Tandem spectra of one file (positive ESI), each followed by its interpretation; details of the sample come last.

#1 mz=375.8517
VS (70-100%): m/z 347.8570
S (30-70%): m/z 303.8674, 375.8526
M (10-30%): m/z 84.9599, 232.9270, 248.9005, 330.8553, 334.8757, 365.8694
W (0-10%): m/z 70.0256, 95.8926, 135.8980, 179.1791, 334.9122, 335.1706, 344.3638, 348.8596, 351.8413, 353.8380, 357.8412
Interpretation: Tentative composition C8H4BrKNO7S+. Estimated probability 0.61. tR 405 s.
Peaks: 303.8674: C6H4BrKNO4S+ | 330.8553: C7H3BrKNO5S+• | 347.8570: C7H4BrKNO6S+ | 375.8526: C8H4BrKNO7S+ precursor

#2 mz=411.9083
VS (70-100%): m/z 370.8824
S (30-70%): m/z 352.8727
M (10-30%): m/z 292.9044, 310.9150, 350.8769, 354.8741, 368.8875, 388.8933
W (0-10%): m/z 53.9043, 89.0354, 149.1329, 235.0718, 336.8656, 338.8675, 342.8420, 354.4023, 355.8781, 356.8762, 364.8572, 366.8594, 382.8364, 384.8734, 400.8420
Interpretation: Likely inorganic or metal-containing ion. Estimated probability 0.80. tR 405 s.

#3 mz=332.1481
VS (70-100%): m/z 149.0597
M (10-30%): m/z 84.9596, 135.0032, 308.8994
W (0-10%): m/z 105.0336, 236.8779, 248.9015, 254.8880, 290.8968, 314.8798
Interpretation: [M+NH4]+ of C18H18O5; probably Diethylene glycol dibenzoate, O=C(OCCOCCOC(=O)c1ccccc1)c1ccccc1 or a near isomer. Class: Benzene and substituted derivatives. Estimated probability 0.88. tR 406 s.
Peaks: 105.0336: C7H5O+ | 149.0597: C9H9O2+
Possible structures for C18H18O5 [M+NH4]+ (probability): Diethylene glycol dibenzoate, O=C(OCCOCCOC(=O)c1ccccc1)c1ccccc1 39% | none of these 61%

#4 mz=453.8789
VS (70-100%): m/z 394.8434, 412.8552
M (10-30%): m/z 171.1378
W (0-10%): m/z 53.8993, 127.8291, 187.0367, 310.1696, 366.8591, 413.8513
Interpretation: Likely inorganic or metal-containing ion. Estimated probability 0.80. tR 407 s.

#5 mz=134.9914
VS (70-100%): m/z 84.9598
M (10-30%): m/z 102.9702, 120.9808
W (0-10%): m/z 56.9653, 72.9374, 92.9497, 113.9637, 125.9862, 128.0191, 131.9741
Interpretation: Likely inorganic or metal-containing ion. Estimated probability 0.80. tR 407 s.

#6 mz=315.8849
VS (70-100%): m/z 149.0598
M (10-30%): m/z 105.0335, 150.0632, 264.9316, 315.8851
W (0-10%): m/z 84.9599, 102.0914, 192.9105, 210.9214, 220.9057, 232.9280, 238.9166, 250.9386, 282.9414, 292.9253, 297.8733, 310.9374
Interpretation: Likely inorganic or metal-containing ion. Estimated probability 0.80. tR 408 s.

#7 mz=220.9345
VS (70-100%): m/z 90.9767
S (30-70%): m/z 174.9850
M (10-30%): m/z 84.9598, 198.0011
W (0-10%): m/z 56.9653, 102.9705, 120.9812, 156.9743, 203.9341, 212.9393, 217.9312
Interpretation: Likely inorganic or metal-containing ion. Estimated probability 0.80. tR 409 s.

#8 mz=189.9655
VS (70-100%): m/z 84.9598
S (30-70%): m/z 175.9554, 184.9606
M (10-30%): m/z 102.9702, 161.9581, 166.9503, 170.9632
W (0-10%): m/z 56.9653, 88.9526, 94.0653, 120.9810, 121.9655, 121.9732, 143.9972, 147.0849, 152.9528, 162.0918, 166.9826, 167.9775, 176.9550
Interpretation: Likely inorganic or metal-containing ion. Estimated probability 0.80. tR 409 s.

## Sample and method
Instrument: Q Exactive
Study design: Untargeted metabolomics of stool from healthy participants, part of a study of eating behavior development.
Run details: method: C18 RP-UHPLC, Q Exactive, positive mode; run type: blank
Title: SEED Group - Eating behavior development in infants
Tags: Metabolomics
MassIVE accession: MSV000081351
